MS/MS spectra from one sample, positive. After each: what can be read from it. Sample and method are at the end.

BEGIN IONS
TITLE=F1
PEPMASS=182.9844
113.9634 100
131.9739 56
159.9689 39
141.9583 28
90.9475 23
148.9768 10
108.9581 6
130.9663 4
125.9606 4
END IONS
Probably not a sample metabolite as such: iron adduct ion, FeC5H7N2O2+. It comes off at 5.0 min.

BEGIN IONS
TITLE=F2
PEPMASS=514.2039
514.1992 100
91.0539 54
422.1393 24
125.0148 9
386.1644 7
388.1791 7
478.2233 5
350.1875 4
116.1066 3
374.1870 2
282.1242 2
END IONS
By mass alone: 116.1066 C6H14NO+, 91.0539 C7H7+. Possible markers: 91.0539 (benzyl or tropylium). Tentative formulas, best first: C20H37NO12P+ (86% of fragment height). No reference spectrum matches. It comes off at 5.0 min.

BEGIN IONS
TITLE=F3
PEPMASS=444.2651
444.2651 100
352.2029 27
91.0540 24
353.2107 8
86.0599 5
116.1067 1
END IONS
By mass alone: 91.0540 C7H7+, 86.0599 C4H8NO+. Possible markers: 91.0540 (benzyl or tropylium). Tentative formulas, best first: C27H39ClNO2+ (100% of fragment height). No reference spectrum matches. It comes off at 5.0 min.

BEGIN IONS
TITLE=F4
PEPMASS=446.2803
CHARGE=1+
446.2807 100 C27H41ClNO2+ precursor
354.2184 36 C20H33ClNO2+ loss of C7H8
91.0540 30 C7H7+
267.1498 2 C16H24ClO+
END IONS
Tentatively Strepthonium A, CC(C)(C)CC(C)(C)c1ccc(OCCOCC[N+](C)(C)Cc2ccccc2)c(Cl)c1 (C27H41ClNO2, [M]+). Likely class: Benzene and substituted derivatives. It comes off at 5.0 min.
Candidates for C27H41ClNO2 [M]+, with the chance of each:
- Strepthonium A, CC(C)(C)CC(C)(C)c1ccc(OCCOCC[N+](C)(C)Cc2ccccc2)c(Cl)c1 (0.65)
- not listed (0.35)

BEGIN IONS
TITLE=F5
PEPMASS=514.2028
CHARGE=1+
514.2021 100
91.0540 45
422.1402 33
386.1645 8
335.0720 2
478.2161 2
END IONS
Tentative formulas, best first: C20H37NO12P+ (89% of fragment height). Assuming C20H37NO12P+: fragments: 422.1402 C13H29NO12P+, 335.0720 C9H20O11P+, 91.0540 C7H7+. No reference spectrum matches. It comes off at 5.0 min.

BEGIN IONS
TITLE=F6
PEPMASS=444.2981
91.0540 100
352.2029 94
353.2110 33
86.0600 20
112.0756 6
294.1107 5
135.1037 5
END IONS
By mass alone: 112.0756 C6H10NO+, 91.0540 C7H7+, 86.0600 C4H8NO+. Possible markers: 91.0540 (benzyl or tropylium). Formula: undetermined. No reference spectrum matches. It comes off at 5.0 min.

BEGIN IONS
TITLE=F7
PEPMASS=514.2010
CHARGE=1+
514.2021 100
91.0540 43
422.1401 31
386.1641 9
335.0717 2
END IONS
Tentative formulas, best first: C22H32N3O11+ (89% of fragment height). If right, neutral C22H31N3O11, [M+H]+. Assuming C22H32N3O11+: fragments: 422.1401 C15H24N3O11+, 386.1641 C14H28NO11+, 335.0717 C11H15N2O10+, 91.0540 C7H7+. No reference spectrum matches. It comes off at 5.0 min.

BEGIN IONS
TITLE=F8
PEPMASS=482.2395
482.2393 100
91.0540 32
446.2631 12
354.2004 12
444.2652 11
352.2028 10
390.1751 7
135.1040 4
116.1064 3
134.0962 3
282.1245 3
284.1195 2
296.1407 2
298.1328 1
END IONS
Mass differences fit HCl to 446.2631. By mass alone: 134.0962 C9H12N+, 116.1064 C6H14NO+, 91.0540 C7H7+. Possible markers: 91.0540 (benzyl or tropylium). Formula: undetermined. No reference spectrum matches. It comes off at 5.1 min.

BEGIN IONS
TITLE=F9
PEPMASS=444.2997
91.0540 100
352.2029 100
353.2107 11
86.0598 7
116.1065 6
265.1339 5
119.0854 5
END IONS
By mass alone: 116.1065 C6H14NO+, 91.0540 C7H7+, 86.0598 C4H8NO+. Possible markers: 91.0540 (benzyl or tropylium). Formula: undetermined. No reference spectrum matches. It comes off at 5.1 min.

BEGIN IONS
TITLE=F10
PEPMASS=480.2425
480.2415 100 C21H38NO11+ precursor
91.0540 35 C7H7+
444.2650 24
352.2030 22
89.0596 9 C4H9O2+
388.1772 7
133.0855 6 C6H13O3+
135.1039 5
282.1243 5
308.2936 4
116.1066 4
339.2879 3
296.1396 3
134.0962 3
177.1121 2 C8H17O4+
87.0439 2 C4H7O2+
147.0800 2 C10H11O+
374.1865 1
END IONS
Ion formula probably C21H38NO11+. The call may need more than this one scan. It comes off at 5.1 min.

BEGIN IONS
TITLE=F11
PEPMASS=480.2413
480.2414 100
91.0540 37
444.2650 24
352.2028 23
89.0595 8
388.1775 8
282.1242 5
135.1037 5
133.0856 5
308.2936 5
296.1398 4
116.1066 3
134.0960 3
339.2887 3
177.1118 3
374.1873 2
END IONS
Mass differences fit HCl to 444.2650. By mass alone: 134.0960 C9H12N+, 133.0856 C6H13O3+, 116.1066 C6H14NO+, 91.0540 C7H7+, 89.0595 C4H9O2+. Possible markers: 91.0540 (benzyl or tropylium), 89.0595 (polyethylene glycol unit). Formula: undetermined. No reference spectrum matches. It comes off at 5.1 min.

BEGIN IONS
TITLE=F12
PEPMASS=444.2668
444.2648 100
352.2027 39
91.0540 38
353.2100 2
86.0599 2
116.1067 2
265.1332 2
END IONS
By mass alone: 116.1067 C6H14NO+, 91.0540 C7H7+, 86.0599 C4H8NO+. Possible markers: 91.0540 (benzyl or tropylium). Formula: undetermined. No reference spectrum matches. It comes off at 5.1 min.

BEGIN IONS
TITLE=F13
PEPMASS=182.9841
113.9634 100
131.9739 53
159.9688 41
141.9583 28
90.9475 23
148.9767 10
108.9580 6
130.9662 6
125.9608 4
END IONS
Probably not a sample metabolite as such: iron adduct ion, FeC5H7N2O2+. It comes off at 5.1 min.

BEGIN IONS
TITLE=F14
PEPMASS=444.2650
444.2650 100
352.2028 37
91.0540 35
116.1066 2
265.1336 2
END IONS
By mass alone: 116.1066 C6H14NO+, 91.0540 C7H7+. Possible markers: 91.0540 (benzyl or tropylium). Tentative formulas, best first: C27H39ClNO2+ (100% of fragment height). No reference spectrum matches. It comes off at 5.1 min.

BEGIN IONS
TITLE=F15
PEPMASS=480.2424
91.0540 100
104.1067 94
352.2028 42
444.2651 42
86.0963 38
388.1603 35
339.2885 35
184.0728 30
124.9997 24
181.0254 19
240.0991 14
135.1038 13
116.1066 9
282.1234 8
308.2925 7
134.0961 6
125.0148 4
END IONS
Mass differences fit HCl to 444.2651. By mass alone: 134.0961 C9H12N+, 116.1066 C6H14NO+, 104.1067 C5H14NO+, 91.0540 C7H7+, 86.0963 C5H12N+. Possible markers: 104.1067 (choline), 91.0540 (benzyl or tropylium). Formula: undetermined. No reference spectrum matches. It comes off at 5.2 min.

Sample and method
Organism: Homo sapiens
Acquired on: Q Exactive
Clinical group: no disease reported
Material: tooth powder
Extract: methanol-water (1:1)
Method: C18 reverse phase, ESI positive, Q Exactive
Data set: phase2 1000 teeth
Keywords: Teeth, Stains
